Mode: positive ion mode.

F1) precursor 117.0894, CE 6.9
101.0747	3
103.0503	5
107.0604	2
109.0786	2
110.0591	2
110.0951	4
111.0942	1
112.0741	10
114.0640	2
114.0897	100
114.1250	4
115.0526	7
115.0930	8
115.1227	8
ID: Formula: undetermined. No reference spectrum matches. It comes off at 1.4 min.

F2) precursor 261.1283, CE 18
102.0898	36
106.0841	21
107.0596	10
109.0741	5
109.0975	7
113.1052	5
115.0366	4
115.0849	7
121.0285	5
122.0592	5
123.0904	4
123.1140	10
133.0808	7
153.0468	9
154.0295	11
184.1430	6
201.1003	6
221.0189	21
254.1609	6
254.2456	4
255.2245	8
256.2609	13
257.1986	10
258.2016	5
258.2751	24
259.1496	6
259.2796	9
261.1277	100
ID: Formula: undetermined. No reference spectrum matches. It comes off at 1.4 min.

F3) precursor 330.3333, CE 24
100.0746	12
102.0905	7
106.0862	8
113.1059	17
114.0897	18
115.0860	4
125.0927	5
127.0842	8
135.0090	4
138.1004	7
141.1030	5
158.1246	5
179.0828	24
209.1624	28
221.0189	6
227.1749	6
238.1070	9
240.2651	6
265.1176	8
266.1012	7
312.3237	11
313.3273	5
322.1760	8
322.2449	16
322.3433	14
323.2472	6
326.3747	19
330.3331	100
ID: Tentative composition C20H44NO2+. A better scan would help confirm this. It comes off at 1.5 min.

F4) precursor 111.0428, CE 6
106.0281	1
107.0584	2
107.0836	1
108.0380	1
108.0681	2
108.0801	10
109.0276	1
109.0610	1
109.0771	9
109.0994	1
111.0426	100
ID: Formula: undetermined. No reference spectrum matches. It comes off at 1.5 min.

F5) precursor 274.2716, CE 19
101.0761	2
102.0897	15
106.0847	32
107.0820	6
108.0408	3
109.0744	3
115.0837	2
119.0596	6
123.1164	3	C9H15+
135.0524	4
138.1022	2
140.1175	2
143.0616	3
144.0809	3
150.1220	2
151.0817	2
153.0459	4
195.1144	3
202.0981	3
217.1365	2
246.1221	2
256.2620	10	C16H34NO+ (H2O lost)
267.1279	3
270.1039	5
271.1811	3
271.2124	3
272.1828	3
274.2717	100	precursor
ID: Tentative composition C16H36NO2+. It comes off at 1.5 min.

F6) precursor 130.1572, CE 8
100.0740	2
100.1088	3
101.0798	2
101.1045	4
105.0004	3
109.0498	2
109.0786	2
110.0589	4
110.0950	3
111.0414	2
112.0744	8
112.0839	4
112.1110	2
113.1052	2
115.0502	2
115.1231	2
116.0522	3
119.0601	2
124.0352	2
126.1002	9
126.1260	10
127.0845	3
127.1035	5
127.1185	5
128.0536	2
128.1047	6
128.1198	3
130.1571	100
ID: Formula: undetermined. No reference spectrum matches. It comes off at 1.5 min.

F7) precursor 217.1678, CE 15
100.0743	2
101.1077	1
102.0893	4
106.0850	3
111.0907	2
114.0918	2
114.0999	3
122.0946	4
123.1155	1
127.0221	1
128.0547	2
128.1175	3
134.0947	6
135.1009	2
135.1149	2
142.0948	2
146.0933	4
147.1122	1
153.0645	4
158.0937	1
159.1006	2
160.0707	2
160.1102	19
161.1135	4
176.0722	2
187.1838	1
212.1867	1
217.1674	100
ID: Tentative composition C14H21N2+. A better scan would help confirm this. The spectrum may be mixed. It comes off at 1.5 min.

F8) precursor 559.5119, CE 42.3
102.0886	20
105.0665	8
112.8941	8
113.1055	12	C6H13N2+
115.0845	8
123.1137	12
129.1010	10	C6H13N2O+
132.9890	12
133.0843	19
133.1004	8	C10H13+
134.0697	15
139.1211	10	C8H15N2+
143.1165	9	C7H15N2O+
157.0961	8	C7H13N2O2+
202.1760	17
221.0189	50
235.0583	11
238.1068	13
239.1100	8
281.2907	13
282.2752	76	C18H36NO+
283.2801	18
310.3075	100	C20H40NO+
311.3083	31
371.1621	9
503.1905	9
550.6273	8
559.5106	41	precursor
ID: [M+Na]+ of C34H68N2O2; a weak lead is N-[2-(hexadecanoylamino)ethyl]hexadecanamide, CCCCCCCCCCCCCCCC(=O)NCCNC(=O)CCCCCCCCCCCCCCC or something close to it. Class: Fatty Acyls. Another ion of the same compound would help confirm this. It comes off at 1.5 min.

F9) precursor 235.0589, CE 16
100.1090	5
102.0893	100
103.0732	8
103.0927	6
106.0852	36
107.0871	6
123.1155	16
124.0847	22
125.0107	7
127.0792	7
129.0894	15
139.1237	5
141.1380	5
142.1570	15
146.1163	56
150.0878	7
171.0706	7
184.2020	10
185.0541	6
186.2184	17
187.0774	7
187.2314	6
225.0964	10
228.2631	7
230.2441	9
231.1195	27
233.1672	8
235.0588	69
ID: Low-mass fragments fit 106.0852 C4H12NO2+. Formula: undetermined. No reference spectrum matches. It comes off at 1.6 min.

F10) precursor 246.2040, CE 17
100.1099	10
102.0903	100	C5H12NO+
103.0932	13
106.0846	61	C4H12NO2+
107.0586	5
108.0402	5
114.1263	10	C7H16N+
115.1291	4
123.1142	9
124.0852	38
128.1034	5
129.0887	11
142.1576	40	C9H20N+
146.0957	4
146.1158	43	C7H16NO2+
155.1156	4
184.2046	5	C12H26N+ (CH2O3 lost)
186.2184	17
206.1703	5
221.0214	8
223.9723	5
239.1260	4
241.1436	30
242.1253	16
242.2808	68
243.1426	5
243.2856	11
246.2038	83	precursor
ID: Likely formula C13H27NO3 ([M+H]+, ion C13H28NO3+). A better scan would help confirm this. It comes off at 1.6 min.
Possible structures for C13H27NO3 [M+H]+ (probability): CC1(C)CC(O)CC(C)(C)N1CCOCCO (in silico) 0.16 | CC1(C)CC(OCCO)CC(C)(C)N1CCO 0.04 | CC(C)(O)CON1C(C)(C)CC(O)CC1(C)C 0.03 | none of these 0.77

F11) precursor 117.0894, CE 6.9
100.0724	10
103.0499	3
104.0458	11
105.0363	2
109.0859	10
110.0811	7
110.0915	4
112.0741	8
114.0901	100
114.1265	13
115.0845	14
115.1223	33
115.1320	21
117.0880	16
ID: Formula: undetermined. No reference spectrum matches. It comes off at 1.6 min.

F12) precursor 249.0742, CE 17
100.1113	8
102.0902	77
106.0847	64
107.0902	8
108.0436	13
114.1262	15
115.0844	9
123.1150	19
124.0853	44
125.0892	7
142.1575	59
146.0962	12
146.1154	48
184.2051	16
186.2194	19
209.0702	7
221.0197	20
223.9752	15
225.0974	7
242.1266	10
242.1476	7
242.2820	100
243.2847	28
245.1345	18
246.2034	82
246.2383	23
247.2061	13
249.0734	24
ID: Low-mass fragments fit 124.0853 C6H10N3+, 106.0847 C4H12NO2+, 100.1113 C6H14N+. Formula: undetermined. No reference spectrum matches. It comes off at 1.6 min.

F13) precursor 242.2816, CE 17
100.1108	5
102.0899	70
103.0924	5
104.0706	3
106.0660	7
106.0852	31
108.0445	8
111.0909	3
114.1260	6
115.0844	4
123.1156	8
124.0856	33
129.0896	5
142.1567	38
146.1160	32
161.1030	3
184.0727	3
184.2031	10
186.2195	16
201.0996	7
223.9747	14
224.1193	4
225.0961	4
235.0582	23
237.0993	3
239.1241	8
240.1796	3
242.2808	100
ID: Tentative composition C16H36N+. A better scan would help confirm this. Much of the strong signal is not assigned to this ion. It comes off at 1.6 min.

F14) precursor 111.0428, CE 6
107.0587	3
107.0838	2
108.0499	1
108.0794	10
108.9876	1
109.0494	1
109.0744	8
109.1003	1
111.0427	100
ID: Formula: undetermined. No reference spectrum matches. It comes off at 1.7 min.

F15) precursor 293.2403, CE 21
100.0738	6
102.0896	13	C5H12NO+
106.0846	19	C4H12NO2+
113.1052	4
115.0842	6
123.1146	5
142.1203	11
155.1160	4	C8H15N2O+
157.0971	3
158.9765	3
160.1314	100	C8H18NO2+ (*CCN(CC(C)O)CC(C)O)
161.1345	7
173.0170	6
202.0836	3
221.0163	3
235.0583	5
237.0115	4
240.2310	3
242.2451	7
284.2896	9
286.3058	3
287.0695	4
288.2847	11
289.1601	7
289.2900	4
290.2646	4
291.1346	3
291.2699	4
ID: [M+H]+ of C14H32N2O4, probably Edetol, CC(O)CN(CCN(CC(C)O)CC(C)O)CC(C)O. It comes off at 1.7 min.
Possible structures for C14H32N2O4 [M+H]+ (probability): Edetol, CC(O)CN(CCN(CC(C)O)CC(C)O)CC(C)O 0.71 | none of these 0.29

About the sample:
Species: Homo sapiens
Mass spectrometer: Agilent 6550 QTOF
Method: HILIC positive mode
Material: follicular fluid
Sample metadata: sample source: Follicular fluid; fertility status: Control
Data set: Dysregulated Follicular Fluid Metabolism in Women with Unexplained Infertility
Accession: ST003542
